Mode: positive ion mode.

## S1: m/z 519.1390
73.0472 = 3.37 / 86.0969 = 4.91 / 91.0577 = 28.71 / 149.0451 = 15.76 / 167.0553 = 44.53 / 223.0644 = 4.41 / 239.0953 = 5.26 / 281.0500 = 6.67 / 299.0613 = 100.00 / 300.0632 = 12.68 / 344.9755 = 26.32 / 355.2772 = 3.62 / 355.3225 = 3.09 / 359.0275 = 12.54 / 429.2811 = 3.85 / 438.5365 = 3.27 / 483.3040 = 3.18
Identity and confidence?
Reads as siloxane background ion. (p = 0.95). RT = 326 s

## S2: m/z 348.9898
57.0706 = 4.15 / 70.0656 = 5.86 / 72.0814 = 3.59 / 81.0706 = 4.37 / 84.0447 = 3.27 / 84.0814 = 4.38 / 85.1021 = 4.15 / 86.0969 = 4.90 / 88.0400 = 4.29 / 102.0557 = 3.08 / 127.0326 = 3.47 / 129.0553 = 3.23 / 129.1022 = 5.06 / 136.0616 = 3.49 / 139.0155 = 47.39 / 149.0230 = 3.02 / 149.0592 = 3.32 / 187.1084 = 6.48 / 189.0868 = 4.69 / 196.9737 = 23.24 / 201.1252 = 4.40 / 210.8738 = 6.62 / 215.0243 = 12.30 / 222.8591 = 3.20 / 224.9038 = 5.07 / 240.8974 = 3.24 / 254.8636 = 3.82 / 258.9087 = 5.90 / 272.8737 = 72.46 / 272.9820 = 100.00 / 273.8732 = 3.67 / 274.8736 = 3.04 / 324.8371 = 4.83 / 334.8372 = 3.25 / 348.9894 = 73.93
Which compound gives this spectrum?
[M+Na]+ of C9H18Cl3O4P; probably Tris(1-chloro-2-propyl)phosphate, CC(CCl)OP(=O)(OC(C)CCl)OC(C)CCl or a near isomer. RT = 326 s

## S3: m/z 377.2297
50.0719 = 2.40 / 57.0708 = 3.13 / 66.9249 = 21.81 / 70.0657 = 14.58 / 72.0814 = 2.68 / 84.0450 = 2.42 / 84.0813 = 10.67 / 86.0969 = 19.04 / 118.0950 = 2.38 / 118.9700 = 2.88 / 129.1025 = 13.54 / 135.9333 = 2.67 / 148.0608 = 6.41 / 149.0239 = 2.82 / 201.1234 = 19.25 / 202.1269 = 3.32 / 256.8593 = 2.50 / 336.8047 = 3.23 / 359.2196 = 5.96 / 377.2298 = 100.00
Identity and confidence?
Neutral losses: H2O to 359.2196. Fragments with one fitting formula: 129.1025 C6H13N2O+, 86.0969 C5H12N+, 70.0657 C4H8N+. Commonly read as 86.0969 (leucine or isoleucine immonium), 70.0657 (proline immonium), though other structures fit. No formula scored well. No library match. RT = 328 s

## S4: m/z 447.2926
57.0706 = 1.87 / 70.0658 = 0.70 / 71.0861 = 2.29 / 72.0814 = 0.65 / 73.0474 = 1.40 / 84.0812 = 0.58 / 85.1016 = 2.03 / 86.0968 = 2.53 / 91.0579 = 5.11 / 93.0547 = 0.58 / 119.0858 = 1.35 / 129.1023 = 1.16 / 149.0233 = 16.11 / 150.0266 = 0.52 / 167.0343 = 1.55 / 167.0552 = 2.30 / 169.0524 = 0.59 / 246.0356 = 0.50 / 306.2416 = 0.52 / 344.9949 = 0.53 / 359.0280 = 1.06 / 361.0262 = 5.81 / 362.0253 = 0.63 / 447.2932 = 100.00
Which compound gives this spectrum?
Fragments with one fitting formula: 86.0968 C5H12N+, 85.1016 C6H13+, 71.0861 C5H11+. Commonly read as 86.0968 (leucine or isoleucine immonium), though other structures fit. No formula scored well. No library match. RT = 328 s

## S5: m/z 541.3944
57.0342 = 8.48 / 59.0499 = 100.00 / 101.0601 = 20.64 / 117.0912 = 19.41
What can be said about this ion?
Assigned ions: 101.0601 C5H9O2+, 59.0499 C3H7O+. [M+H]+ of C27H56O10, probably PPG (9), CC(O)COC(C)COC(C)COC(C)COC(C)COC(C)COC(C)COC(C)COC(C)CO. Class: Organooxygen compounds. (p = 0.71). RT = 328 s.
Candidates for C27H56O10 [M+H]+, with the chance of each: PPG (9), CC(O)COC(C)COC(C)COC(C)COC(C)COC(C)COC(C)COC(C)COC(C)CO, p=0.71 | not listed, p=0.29

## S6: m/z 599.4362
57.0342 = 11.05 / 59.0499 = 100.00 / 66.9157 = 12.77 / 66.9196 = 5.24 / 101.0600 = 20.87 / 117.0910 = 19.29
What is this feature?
[M+H]+ of C30H62O11; a weak lead is CC(O)COC(C)COC(C)COC(C)COC(C)COCC(C)OCC(C)OCC(C)OCC(C)OCC(C)O or something close to it. (p = 0.52). RT = 329 s.
Candidates for C30H62O11 [M+H]+, with the chance of each: PPG (10), CC(O)COC(C)COC(C)COC(C)COC(C)COC(C)COC(C)COC(C)COC(C)COC(C)CO, p=0.30 | CC(O)COC(C)COC(C)COC(C)COC(C)COCC(C)OCC(C)OCC(C)OCC(C)OCC(C)O, p=0.13 | not listed, p=0.57

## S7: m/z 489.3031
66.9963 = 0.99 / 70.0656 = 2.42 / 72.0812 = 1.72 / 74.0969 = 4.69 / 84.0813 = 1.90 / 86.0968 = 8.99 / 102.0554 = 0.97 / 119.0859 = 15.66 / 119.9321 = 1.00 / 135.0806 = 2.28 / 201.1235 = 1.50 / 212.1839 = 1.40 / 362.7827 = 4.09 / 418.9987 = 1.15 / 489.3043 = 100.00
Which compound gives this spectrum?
Fragments with one fitting formula: 119.0859 C9H11+, 86.0968 C5H12N+, 74.0969 C4H12N+. Commonly read as 86.0968 (leucine or isoleucine immonium), though other structures fit. No formula scored well. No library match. RT = 329 s

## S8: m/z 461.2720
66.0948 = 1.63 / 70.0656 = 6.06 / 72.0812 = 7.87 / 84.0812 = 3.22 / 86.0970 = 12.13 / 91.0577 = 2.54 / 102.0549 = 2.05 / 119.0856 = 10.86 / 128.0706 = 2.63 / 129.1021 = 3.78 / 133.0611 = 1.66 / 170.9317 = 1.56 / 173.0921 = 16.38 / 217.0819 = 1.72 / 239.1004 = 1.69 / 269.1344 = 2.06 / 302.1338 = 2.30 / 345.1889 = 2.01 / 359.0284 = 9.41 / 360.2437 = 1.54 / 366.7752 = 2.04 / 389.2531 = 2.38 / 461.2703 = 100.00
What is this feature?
Fragments with one fitting formula: 173.0921 C7H13N2O3+, 119.0856 C9H11+, 86.0970 C5H12N+. Commonly read as 86.0970 (leucine or isoleucine immonium), though other structures fit. No formula scored well. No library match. RT = 329 s

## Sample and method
Source: Bathymodiolus azoricus
Acquired on: Q Exactive
Preparation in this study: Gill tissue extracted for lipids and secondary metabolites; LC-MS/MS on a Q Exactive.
Material: gill tissue
Dataset: Bathymodiolus comp
Accession: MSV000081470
